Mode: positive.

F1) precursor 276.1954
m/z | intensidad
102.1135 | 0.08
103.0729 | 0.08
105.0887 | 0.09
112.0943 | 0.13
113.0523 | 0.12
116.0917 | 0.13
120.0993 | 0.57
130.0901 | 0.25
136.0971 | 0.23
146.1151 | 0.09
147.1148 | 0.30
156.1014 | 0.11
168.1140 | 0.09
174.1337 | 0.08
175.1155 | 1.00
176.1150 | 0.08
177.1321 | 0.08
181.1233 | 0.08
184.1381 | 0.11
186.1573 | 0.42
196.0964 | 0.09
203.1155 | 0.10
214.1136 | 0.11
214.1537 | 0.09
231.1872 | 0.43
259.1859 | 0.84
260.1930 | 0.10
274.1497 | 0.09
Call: No confident match or formula. RT = 495 s

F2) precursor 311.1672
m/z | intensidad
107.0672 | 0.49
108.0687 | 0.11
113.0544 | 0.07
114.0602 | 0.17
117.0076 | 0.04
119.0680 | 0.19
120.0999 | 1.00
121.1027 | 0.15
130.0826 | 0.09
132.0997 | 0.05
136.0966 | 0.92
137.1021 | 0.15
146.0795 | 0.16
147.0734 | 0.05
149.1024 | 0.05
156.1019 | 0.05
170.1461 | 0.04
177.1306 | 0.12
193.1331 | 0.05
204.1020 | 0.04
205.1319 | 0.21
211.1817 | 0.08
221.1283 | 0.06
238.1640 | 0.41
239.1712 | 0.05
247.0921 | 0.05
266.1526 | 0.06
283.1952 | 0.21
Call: By mass alone: 146.0795 C6H12NO3+, 136.0966 C5H14NO3+. RT = 554 s

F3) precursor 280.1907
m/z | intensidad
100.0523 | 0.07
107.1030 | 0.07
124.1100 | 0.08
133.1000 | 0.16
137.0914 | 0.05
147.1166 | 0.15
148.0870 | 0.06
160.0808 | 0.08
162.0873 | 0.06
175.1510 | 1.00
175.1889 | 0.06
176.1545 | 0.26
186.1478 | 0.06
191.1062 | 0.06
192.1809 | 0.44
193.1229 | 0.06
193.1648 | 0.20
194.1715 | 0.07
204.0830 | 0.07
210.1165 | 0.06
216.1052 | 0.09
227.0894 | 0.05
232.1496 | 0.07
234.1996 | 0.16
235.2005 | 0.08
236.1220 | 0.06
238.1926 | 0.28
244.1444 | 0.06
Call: Ion formula probably C16H26NO3+. Much of the strong signal is not assigned to this ion. RT = 556 s

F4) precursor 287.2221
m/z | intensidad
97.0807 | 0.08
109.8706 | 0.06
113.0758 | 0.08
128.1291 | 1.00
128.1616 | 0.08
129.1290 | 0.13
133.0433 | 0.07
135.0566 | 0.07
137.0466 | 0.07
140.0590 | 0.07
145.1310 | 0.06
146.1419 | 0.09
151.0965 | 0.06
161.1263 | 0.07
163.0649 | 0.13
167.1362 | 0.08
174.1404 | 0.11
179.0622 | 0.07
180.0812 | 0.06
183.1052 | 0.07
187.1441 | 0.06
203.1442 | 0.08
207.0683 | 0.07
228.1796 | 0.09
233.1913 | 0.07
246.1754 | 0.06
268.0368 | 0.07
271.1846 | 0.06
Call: By mass alone: 146.1419 C5H16N5+, 129.1290 C8H17O+. RT = 574 s

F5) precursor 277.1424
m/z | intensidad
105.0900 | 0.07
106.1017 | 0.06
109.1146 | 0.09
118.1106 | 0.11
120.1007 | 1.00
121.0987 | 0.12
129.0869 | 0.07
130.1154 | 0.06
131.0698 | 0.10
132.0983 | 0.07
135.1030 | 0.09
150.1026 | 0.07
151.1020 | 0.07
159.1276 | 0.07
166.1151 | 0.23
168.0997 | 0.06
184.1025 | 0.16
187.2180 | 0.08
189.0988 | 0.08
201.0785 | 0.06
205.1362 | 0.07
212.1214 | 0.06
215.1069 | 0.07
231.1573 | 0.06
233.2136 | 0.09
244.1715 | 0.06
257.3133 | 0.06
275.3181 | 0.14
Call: By mass alone: 120.1007 C5H14NO2+, 105.0900 C5H13O2+. RT = 580 s

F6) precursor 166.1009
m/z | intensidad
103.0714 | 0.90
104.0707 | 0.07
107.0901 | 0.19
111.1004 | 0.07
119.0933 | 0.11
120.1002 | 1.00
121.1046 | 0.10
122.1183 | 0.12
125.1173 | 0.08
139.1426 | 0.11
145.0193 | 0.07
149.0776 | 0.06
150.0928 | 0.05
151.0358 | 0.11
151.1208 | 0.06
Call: No annotation. RT = 585 s

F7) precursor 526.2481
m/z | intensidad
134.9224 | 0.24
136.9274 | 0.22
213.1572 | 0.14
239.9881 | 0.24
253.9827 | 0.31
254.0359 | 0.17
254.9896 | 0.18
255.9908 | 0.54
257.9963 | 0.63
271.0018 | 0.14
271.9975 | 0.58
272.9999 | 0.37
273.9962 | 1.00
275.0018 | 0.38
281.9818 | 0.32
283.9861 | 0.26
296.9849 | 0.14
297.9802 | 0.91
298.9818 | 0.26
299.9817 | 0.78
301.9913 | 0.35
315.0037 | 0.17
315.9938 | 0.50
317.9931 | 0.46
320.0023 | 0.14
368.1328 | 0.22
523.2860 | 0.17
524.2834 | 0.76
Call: Ranked ion formulas (unconfirmed): C26H40NO8S+ (score 0.14, explains 67%). RT = 634 s

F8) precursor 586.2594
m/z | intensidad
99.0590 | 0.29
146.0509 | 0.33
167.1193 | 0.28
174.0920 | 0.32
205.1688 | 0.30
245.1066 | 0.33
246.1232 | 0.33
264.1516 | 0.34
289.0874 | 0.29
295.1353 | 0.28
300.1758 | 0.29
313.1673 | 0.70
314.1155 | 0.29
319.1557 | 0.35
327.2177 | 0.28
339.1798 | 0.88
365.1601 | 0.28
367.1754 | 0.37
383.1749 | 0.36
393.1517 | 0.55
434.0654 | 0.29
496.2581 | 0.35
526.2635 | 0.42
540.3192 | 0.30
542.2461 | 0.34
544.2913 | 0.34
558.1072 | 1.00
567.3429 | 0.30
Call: Mass differences fit C8H13NO5 to 383.1749. RT = 1100 s

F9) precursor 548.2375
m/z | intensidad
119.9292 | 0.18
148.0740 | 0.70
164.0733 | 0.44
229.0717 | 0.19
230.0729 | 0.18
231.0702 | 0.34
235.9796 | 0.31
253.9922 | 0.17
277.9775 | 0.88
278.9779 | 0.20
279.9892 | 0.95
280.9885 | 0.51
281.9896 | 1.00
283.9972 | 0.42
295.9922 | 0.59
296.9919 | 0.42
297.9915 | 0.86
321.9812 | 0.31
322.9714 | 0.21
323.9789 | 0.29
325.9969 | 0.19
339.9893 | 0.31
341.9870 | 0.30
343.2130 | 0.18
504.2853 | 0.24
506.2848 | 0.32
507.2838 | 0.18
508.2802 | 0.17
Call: Ranked ion formulas (unconfirmed): C21H42NO13S+ (score 0.08, explains 77%). RT = 1133 s

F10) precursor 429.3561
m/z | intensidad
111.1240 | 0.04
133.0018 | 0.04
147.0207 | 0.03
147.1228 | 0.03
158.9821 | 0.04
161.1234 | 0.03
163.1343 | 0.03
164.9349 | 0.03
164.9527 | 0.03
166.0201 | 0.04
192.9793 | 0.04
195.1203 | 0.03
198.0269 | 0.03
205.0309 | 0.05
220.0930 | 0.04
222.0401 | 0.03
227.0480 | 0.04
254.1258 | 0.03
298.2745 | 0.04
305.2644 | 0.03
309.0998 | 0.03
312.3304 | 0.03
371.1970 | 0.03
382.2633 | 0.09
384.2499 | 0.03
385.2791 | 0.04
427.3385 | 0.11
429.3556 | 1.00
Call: Unassigned. RT = 1203 s

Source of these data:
Source given for the study: Colostethus panamansis
Acquired on: maXis
Sample: medium: R2A broth; extract: ethyl acetate; setting: dorsal skin
Dataset: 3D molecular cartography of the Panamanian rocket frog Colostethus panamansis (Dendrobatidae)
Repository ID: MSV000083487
